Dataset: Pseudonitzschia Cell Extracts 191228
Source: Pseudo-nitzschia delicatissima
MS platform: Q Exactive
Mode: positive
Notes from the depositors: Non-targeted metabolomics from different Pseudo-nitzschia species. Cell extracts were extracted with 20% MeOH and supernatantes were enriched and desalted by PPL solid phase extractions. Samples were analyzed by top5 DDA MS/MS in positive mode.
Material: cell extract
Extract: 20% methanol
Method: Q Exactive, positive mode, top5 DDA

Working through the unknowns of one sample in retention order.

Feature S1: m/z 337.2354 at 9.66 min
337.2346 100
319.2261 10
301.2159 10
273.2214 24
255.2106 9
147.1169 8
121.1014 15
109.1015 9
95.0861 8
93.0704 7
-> Likely formula C18H34O4 ([M+Na]+, ion C18H34NaO4+). Another ion of the same compound would help confirm this. Estimated probability 0.81.
Peak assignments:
337.2346 precursor
147.1169 C11H15+
121.1014 C9H13+
109.1015 C8H13+
95.0861 C7H11+
93.0704 C7H9+

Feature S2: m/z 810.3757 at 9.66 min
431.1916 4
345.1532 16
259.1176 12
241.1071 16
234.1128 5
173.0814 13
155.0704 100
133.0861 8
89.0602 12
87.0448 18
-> [M+NH4]+ of C36H56O19, probably CC(O)CC(=O)OC(C)CC(=O)OC(C)CC(=O)OC(C)CC(=O)OC(C)CC(=O)OC(C)CC(=O)OC(C)CC(=O)OC(C)CC(=O)OC(C)CC(=O)O. Likely class: Carboxylic acids and derivatives. Estimated probability 0.74.
Ranked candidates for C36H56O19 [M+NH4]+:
CC(O)CC(=O)OC(C)CC(=O)OC(C)CC(=O)OC(C)CC(=O)OC(C)CC(=O)OC(C)CC(=O)OC(C)CC(=O)OC(C)CC(=O)OC(C)CC(=O)O: 0.74
not listed: 0.26
Peak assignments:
431.1916 C20H31O10+
259.1176 C12H19O6+
241.1071 C12H17O5+
234.1128 C13H16NO3+
173.0814 C8H13O4+
155.0704 C8H11O3+
133.0861 C6H13O3+ (*C(C)OC(=O)CC(C)O)
89.0602 C4H9O2+
87.0448 C4H7O2+

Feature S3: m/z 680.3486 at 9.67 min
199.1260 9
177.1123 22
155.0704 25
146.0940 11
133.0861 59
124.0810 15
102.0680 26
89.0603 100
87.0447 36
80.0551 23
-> Fragments with one fitting formula: 155.0704 C8H11O3+, 133.0861 C6H13O3+, 89.0603 C4H9O2+, 87.0447 C4H7O2+. Often a marker: 133.0861 (polyethylene glycol unit), 89.0603 (polyethylene glycol unit); isomers are possible.

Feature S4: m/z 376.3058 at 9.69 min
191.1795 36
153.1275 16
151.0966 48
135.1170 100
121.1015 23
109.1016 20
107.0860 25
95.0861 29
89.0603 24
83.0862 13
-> Likely formula C20H38O5 ([M+NH4]+, ion C20H42NO5+). Estimated probability 0.89.
Peak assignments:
191.1795 C14H23+
153.1275 C10H17O+
151.0966 C6H15O4+
135.1170 C10H15+
121.1015 C9H13+
109.1016 C8H13+
107.0860 C8H11+
95.0861 C7H11+
83.0862 C6H11+

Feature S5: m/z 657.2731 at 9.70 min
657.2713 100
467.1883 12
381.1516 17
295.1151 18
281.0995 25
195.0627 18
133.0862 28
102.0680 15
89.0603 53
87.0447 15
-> Likely formula C29H46O15 ([M+Na]+, ion C29H46NaO15+). Likely class: Carboxylic acids and derivatives. Another ion of the same compound would help confirm this. Estimated probability 0.86.
Peak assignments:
657.2713 precursor
295.1151 C13H20NaO6+
281.0995 C12H18NaO6+
195.0627 C8H12NaO4+
133.0862 C6H13O3+
89.0603 C4H9O2+
87.0447 C4H7O2+

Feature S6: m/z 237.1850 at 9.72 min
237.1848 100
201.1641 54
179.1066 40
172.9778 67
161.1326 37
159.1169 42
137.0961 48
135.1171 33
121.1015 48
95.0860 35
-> Likely formula C15H24O2 ([M+H]+, ion C15H25O2+). Estimated probability 0.88.
Peak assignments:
237.1848 precursor
201.1641 C15H21+ loss of 2 H2O
179.1066 C11H15O2+ loss of C4H10
161.1326 C12H17+ loss of C3H8O2
159.1169 C12H15+ loss of C3H10O2
137.0961 C9H13O+
135.1171 C10H15+
121.1015 C9H13+
95.0860 C7H11+

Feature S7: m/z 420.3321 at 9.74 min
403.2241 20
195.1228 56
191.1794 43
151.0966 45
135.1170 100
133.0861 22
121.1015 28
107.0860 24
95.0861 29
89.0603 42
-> Likely formula C22H42O6 ([M+NH4]+, ion C22H46NO6+). Estimated probability 0.89.
Peak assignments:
195.1228 C8H19O5+
191.1794 C14H23+
151.0966 C6H15O4+
135.1170 C10H15+
121.1015 C9H13+
107.0860 C8H11+
95.0861 C7H11+

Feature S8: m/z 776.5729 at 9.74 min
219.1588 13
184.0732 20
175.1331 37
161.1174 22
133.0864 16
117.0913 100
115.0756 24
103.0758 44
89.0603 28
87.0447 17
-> Likely formula C38H78O14 ([M+NH4]+, ion C38H82NO14+). Estimated probability 0.76.
Ranked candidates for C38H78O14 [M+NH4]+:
CCOCC(O)COC(C)COC(C)COC(C)COC(C)COC(C)COC(C)COC(C)COC(C)COC(C)COC(C)COC(C)CO: 0.13
CC(O)COC(C)COC(C)COC(C)COC(C)COC(C)COC(C)COC(C)COC(C)COC(C)COC(C)COC(C)COCCO (in silico): 0.08
CC(CO)OCC(C)OCC(C)OCC(C)OCC(C)OCC(C)OCC(C)OCC(C)OCC(C)OCC(C)OCC(C)OCC(C)OCCO (in silico): 0.06
not listed: 0.73
Peak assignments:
219.1588 C11H23O4+
184.0732 C9H12O4+•
175.1331 C9H19O3+
161.1174 C8H17O3+
133.0864 C6H13O3+
117.0913 C6H13O2+
115.0756 C6H11O2+
103.0758 C5H11O2+
89.0603 C4H9O2+
87.0447 C4H7O2+

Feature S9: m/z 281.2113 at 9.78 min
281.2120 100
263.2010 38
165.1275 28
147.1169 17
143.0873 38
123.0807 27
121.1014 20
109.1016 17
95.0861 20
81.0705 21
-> Composition C17H29O3+; not identified further. Estimated probability 0.99.
Peak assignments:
281.2120 precursor
263.2010 C17H27O2+ loss of H2O
165.1275 C11H17O+
147.1169 C11H15+
123.0807 C8H11O+
121.1014 C9H13+
109.1016 C8H13+
95.0861 C7H11+
81.0705 C6H9+

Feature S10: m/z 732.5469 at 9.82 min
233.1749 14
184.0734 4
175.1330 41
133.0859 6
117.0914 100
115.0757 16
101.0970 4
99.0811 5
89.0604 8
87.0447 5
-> [M+NH4]+ of C36H74O13; best candidate, uncertain: PPG (12), CC(O)COC(C)COC(C)COC(C)COC(C)COC(C)COC(C)COC(C)COC(C)COC(C)COC(C)COC(C)CO. Likely class: Organooxygen compounds. Estimated probability 0.68.
Ranked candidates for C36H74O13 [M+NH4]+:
PPG (12), CC(O)COC(C)COC(C)COC(C)COC(C)COC(C)COC(C)COC(C)COC(C)COC(C)COC(C)COC(C)CO: 0.68
OCCCOCCCOCCCOCCCOCCCOCCCOCCCOCCCOCCCOCCCOCCCOCCCO: 0.05
not listed: 0.27
Peak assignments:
233.1749 C12H25O4+
175.1330 C9H19O3+
133.0859 C6H13O3+
117.0914 C6H13O2+
115.0757 C6H11O2+
101.0970 C6H13O+
99.0811 C6H11O+
89.0604 C4H9O2+
87.0447 C4H7O2+

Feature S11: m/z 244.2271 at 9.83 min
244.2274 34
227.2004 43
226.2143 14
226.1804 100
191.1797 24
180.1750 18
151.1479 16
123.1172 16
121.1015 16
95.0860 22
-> Likely formula C14H26O2 ([M+NH4]+, ion C14H30NO2+). Estimated probability 0.82.
Peak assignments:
244.2274 precursor
227.2004 C14H27O2+ loss of NH3
191.1797 C14H23+ loss of 2 H2O + NH3
180.1750 C12H22N+ loss of C2H8O2
151.1479 C11H19+ loss of C3H11NO2
123.1172 C9H15+
121.1015 C9H13+
95.0860 C7H11+

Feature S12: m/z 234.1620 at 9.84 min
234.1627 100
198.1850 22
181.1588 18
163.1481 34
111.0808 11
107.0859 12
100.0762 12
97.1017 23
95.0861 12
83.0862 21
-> Best ion formula, uncertain: C12H25ClNO+. Estimated probability 0.79.
Peak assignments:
234.1627 precursor
198.1850 C12H24NO+ loss of HCl
111.0808 C7H11O+
107.0859 C8H11+
100.0762 C5H10NO+
97.1017 C7H13+
95.0861 C7H11+
83.0862 C6H11+

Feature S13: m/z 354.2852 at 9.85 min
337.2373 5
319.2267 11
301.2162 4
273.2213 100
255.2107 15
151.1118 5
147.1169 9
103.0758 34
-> Likely formula C17H36O6 ([M+NH4]+, ion C17H40NO6+). Some main peaks are unassigned, so the spectrum may be mixed.

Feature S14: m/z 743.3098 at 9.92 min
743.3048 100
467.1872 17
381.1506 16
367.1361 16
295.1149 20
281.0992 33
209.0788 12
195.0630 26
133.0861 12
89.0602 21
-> Fragments with one fitting formula: 133.0861 C6H13O3+, 89.0602 C4H9O2+. Often a marker: 133.0861 (polyethylene glycol unit), 89.0602 (polyethylene glycol unit); isomers are possible.

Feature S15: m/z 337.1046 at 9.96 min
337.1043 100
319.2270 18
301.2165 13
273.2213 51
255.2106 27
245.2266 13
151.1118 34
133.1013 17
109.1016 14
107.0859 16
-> Best ion formula, uncertain: C18H18NaO5+. This spectrum alone may not be enough to confirm it. Estimated probability 0.71.
Peak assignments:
337.1043 precursor
151.1118 C10H15O+
133.1013 C10H13+
109.1016 C8H13+
107.0859 C8H11+

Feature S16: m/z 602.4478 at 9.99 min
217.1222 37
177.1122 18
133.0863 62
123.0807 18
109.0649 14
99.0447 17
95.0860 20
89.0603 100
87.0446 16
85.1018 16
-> Best ion formula, uncertain: C29H64NO11+. Estimated probability 0.58.
Peak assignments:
217.1222 C14H17O2+
177.1122 C8H17O4+
133.0863 C6H13O3+
123.0807 C8H11O+
109.0649 C7H9O+
99.0447 C5H7O2+
95.0860 C7H11+
89.0603 C4H9O2+
87.0446 C4H7O2+
85.1018 C6H13+

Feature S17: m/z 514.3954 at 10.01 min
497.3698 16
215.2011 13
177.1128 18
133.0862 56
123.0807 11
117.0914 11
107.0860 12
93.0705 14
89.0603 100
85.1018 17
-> [M+NH4]+ of C25H52O9; a weak lead is CCCCCCCCCOCCOCCOCCOCCOCCOCCOCCOCCO or something close to it. Likely class: Organooxygen compounds. Estimated probability 0.50.
Ranked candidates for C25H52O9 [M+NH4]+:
CCCCCCCCCOCCOCCOCCOCCOCCOCCOCCOCCO: 0.27
not listed: 0.73
Peak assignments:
497.3698 C25H53O9+ loss of NH3
215.2011 C13H27O2+
177.1128 C8H17O4+
133.0862 C6H13O3+
123.0807 C8H11O+
117.0914 C6H13O2+
107.0860 C8H11+
93.0705 C7H9+
89.0603 C4H9O2+
85.1018 C6H13+

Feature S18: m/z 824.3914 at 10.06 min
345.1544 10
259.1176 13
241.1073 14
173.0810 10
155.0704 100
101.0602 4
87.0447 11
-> Likely formula C37H58O19 ([M+NH4]+, ion C37H62NO19+). Likely class: Carboxylic acids and derivatives. Estimated probability 0.84.
Ranked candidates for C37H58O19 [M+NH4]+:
COC(=O)CC(C)OC(=O)CC(C)OC(=O)CC(C)OC(=O)CC(C)OC(=O)CC(C)OC(=O)CC(C)OC(=O)CC(C)OC(=O)CC(C)OC(=O)CC(C)O (in silico): 0.16
COC(C)CC(=O)OC(C)CC(=O)OC(C)CC(=O)OC(C)CC(=O)OC(C)CC(=O)OC(C)CC(=O)OC(C)CC(=O)OC(C)CC(=O)OC(C)CC(=O)O (in silico): 0.03
not listed: 0.81
Peak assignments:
345.1544 C16H25O8+
259.1176 C12H19O6+
241.1073 C12H17O5+
173.0810 C8H13O4+
155.0704 C8H11O3+
101.0602 C5H9O2+
87.0447 C4H7O2+

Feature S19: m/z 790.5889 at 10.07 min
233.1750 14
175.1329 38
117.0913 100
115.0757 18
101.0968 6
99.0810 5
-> [M+NH4]+ of C39H80O14, probably CC(O)COC(C)COC(C)COC(C)COC(C)COC(C)COC(C)COC(C)COC(C)COC(C)COC(C)COC(C)COC(C)CO. Likely class: Organooxygen compounds. Estimated probability 0.76.
Ranked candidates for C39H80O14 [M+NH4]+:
CC(O)COC(C)COC(C)COC(C)COC(C)COC(C)COC(C)COC(C)COC(C)COC(C)COC(C)COC(C)COC(C)CO: 0.76
not listed: 0.24
Peak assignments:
233.1750 C12H25O4+
175.1329 C9H19O3+
117.0913 C6H13O2+
115.0757 C6H11O2+
101.0968 C6H13O+
99.0810 C6H11O+

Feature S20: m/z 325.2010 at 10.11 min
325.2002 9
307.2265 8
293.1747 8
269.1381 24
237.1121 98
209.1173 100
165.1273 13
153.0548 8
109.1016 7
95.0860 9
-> Likely formula C18H28O5 ([M+H]+, ion C18H29O5+). Estimated probability 0.81.
Peak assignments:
325.2002 precursor
293.1747 C17H25O4+ loss of CH4O
269.1381 C14H21O5+ loss of C4H8
237.1121 C13H17O4+ loss of C5H12O
209.1173 C12H17O3+
165.1273 C11H17O+
153.0548 C8H9O3+
109.1016 C8H13+
95.0860 C7H11+

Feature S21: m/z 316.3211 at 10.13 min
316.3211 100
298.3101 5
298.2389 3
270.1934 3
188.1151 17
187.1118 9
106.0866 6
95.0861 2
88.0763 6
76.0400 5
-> Composition C19H42NO2+; not identified further.

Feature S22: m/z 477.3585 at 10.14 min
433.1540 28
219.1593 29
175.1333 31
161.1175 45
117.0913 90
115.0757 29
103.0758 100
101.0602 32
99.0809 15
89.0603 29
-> Fragments with one fitting formula: 161.1175 C8H17O3+, 117.0913 C6H13O2+, 115.0757 C6H11O2+, 103.0758 C5H11O2+, 101.0602 C5H9O2+, 99.0809 C6H11O+, 89.0603 C4H9O2+. Often a marker: 89.0603 (polyethylene glycol unit); isomers are possible. Tentative formulas, best first: C29H49O5+ 0.49.

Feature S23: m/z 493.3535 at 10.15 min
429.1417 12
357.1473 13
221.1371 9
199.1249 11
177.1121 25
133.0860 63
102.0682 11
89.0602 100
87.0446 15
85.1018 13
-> Fragments with one fitting formula: 133.0860 C6H13O3+, 89.0602 C4H9O2+, 87.0446 C4H7O2+, 85.1018 C6H13+. Often a marker: 133.0860 (polyethylene glycol unit), 89.0602 (polyethylene glycol unit); isomers are possible. Tentative formulas, best first: C29H49O6+ 0.25.

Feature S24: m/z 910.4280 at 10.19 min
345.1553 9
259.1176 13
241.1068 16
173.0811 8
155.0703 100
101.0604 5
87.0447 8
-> Best ion formula, uncertain: C41H68NO21+. Estimated probability 0.53.
Peak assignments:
345.1553 C16H25O8+
259.1176 C12H19O6+
241.1068 C12H17O5+
173.0811 C8H13O4+
155.0703 C8H11O3+
101.0604 C5H9O2+
87.0447 C4H7O2+

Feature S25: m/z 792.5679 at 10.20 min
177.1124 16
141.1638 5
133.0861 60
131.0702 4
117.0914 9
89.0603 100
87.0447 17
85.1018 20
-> [M+NH4]+ of C38H78O15; a weak lead is CCCCCCCCCCOCCOCCOCCOCCOCCOCCOCCOCCOCCOCCOCCOCCOCCOCCO or something close to it. Estimated probability 0.69.
Ranked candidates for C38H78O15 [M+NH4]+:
CCCCCCCCCCOCCOCCOCCOCCOCCOCCOCCOCCOCCOCCOCCOCCOCCOCCO: 0.69
not listed: 0.31
Peak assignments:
177.1124 C8H17O4+
141.1638 C10H21+
133.0861 C6H13O3+
131.0702 C6H11O3+
117.0914 C6H13O2+
89.0603 C4H9O2+
87.0447 C4H7O2+
85.1018 C6H13+

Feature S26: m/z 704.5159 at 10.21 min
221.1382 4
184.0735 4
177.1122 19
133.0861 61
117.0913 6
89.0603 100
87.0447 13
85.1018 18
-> [M+NH4]+ of C34H70O13; a weak lead is CCCCCCCCCCOCCOCCOCCOCCOCCOCCOCCOCCOCCOCCOCCOCCO or something close to it. Likely class: Organooxygen compounds. Estimated probability 0.54.
Ranked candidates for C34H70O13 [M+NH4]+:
CCCCCCCCCCOCCOCCOCCOCCOCCOCCOCCOCCOCCOCCOCCOCCO: 0.54
not listed: 0.46
Peak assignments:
221.1382 C10H21O5+
177.1122 C8H17O4+
133.0861 C6H13O3+
117.0913 C6H13O2+
89.0603 C4H9O2+
87.0447 C4H7O2+
85.1018 C6H13+

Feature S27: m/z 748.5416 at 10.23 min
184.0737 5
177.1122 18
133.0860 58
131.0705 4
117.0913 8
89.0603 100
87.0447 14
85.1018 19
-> [M+NH4]+ of C36H74O14; a weak lead is CCCCCCCCCCOCCOCCOCCOCCOCCOCCOCCOCCOCCOCCOCCOCCOCCO or something close to it. Estimated probability 0.58.
Ranked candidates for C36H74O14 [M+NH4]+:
CCCCCCCCCCOCCOCCOCCOCCOCCOCCOCCOCCOCCOCCOCCOCCOCCO: 0.58
not listed: 0.42
Peak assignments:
177.1122 C8H17O4+
133.0860 C6H13O3+
131.0705 C6H11O3+
117.0913 C6H13O2+
89.0603 C4H9O2+
87.0447 C4H7O2+
85.1018 C6H13+

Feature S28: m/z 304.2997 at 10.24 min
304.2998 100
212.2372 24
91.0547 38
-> Benzododecinium, CCCCCCCCCCCC[N+](C)(C)Cc1ccccc1 or a close isomer (C21H38N, [M]+). Likely class: Benzene and substituted derivatives. Estimated probability 0.97.
Ranked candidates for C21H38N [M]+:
Benzododecinium, CCCCCCCCCCCC[N+](C)(C)Cc1ccccc1: 0.97
not listed: 0.03
Peak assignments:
304.2998 precursor
212.2372 C14H30N+ loss of C7H8
91.0547 C7H7+

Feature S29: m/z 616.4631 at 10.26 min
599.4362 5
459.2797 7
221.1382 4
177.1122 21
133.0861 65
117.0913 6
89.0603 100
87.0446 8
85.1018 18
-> [M+NH4]+ of C30H62O11; a weak lead is CCCCCCCCCCOCCOCCOCCOCCOCCOCCOCCOCCOCCOCCO or something close to it. Likely class: Organooxygen compounds. Estimated probability 0.60.
Ranked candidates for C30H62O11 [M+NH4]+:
CCCCCCCCCCOCCOCCOCCOCCOCCOCCOCCOCCOCCOCCO: 0.60
not listed: 0.40
Peak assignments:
599.4362 C30H63O11+ loss of NH3
459.2797 C20H43O11+
221.1382 C10H21O5+
177.1122 C8H17O4+
133.0861 C6H13O3+
117.0913 C6H13O2+
89.0603 C4H9O2+
87.0446 C4H7O2+
85.1018 C6H13+

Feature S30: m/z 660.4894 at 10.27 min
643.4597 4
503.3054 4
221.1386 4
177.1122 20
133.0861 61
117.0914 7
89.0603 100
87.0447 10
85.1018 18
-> [M+NH4]+ of C32H66O12; a weak lead is CCCCCCCCCCOCCOCCOCCOCCOCCOCCOCCOCCOCCOCCOCCO or something close to it. Likely class: Organooxygen compounds. Estimated probability 0.59.
Ranked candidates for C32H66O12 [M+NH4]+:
CCCCCCCCCCOCCOCCOCCOCCOCCOCCOCCOCCOCCOCCOCCO: 0.59
not listed: 0.41
Peak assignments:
221.1386 C10H21O5+
177.1122 C8H17O4+
133.0861 C6H13O3+
117.0914 C6H13O2+
89.0603 C4H9O2+
87.0447 C4H7O2+
85.1018 C6H13+

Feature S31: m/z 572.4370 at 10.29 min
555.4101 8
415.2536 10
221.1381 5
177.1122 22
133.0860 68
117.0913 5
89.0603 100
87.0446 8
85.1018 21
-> [M+NH4]+ of C28H58O10; a weak lead is CCCCCCCCCCOCCOCCOCCOCCOCCOCCOCCOCCOCCO or something close to it. Likely class: Organooxygen compounds. Estimated probability 0.56.
Ranked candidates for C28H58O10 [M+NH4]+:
CCCCCCCCCCOCCOCCOCCOCCOCCOCCOCCOCCOCCO: 0.56
CC(C)CCCCCCCOCCOCCOCCOCCOCCOCCOCCOCCOCCO: 0.03
not listed: 0.41
Peak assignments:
555.4101 C28H59O10+ loss of NH3
415.2536 C18H39O10+
221.1381 C10H21O5+
177.1122 C8H17O4+
133.0860 C6H13O3+
117.0913 C6H13O2+
89.0603 C4H9O2+
87.0446 C4H7O2+
85.1018 C6H13+

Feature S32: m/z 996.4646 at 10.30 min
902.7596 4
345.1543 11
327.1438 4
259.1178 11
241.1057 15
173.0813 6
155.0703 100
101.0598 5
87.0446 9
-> Fragments with one fitting formula: 173.0813 C8H13O4+, 155.0703 C8H11O3+, 101.0598 C5H9O2+, 87.0446 C4H7O2+.

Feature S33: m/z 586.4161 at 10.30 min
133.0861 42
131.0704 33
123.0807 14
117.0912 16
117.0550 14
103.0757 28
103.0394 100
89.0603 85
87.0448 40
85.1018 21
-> [M+NH4]+ of C28H56O11; a weak lead is CCCCCCCCCCOCCOCCOCCOCCOCCOCCOCCOCCOCC(=O)O or something close to it. Estimated probability 0.56.
Ranked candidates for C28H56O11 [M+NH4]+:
CCCCCCCCCCOCCOCCOCCOCCOCCOCCOCCOCCOCC(=O)O: 0.56
not listed: 0.44
Peak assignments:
133.0861 C6H13O3+
131.0704 C6H11O3+
123.0807 C8H11O+
117.0912 C6H13O2+
117.0550 C5H9O3+
103.0757 C5H11O2+
103.0394 C4H7O3+
89.0603 C4H9O2+
87.0448 C4H7O2+
85.1018 C6H13+

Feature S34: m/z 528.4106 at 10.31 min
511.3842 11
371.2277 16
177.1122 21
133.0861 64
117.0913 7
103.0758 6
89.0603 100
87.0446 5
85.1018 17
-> [M+NH4]+ of C26H54O9; a weak lead is CCCCCCCCCCOCCOCCOCCOCCOCCOCCOCCOCCO or something close to it. Likely class: Organooxygen compounds. Estimated probability 0.68.
Ranked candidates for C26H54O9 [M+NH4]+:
CCCCCCCCCCOCCOCCOCCOCCOCCOCCOCCOCCO: 0.68
not listed: 0.32
Peak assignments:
511.3842 C26H55O9+ loss of NH3
371.2277 C16H35O9+
177.1122 C8H17O4+
133.0861 C6H13O3+
117.0913 C6H13O2+
103.0758 C5H11O2+
89.0603 C4H9O2+
87.0446 C4H7O2+
85.1018 C6H13+
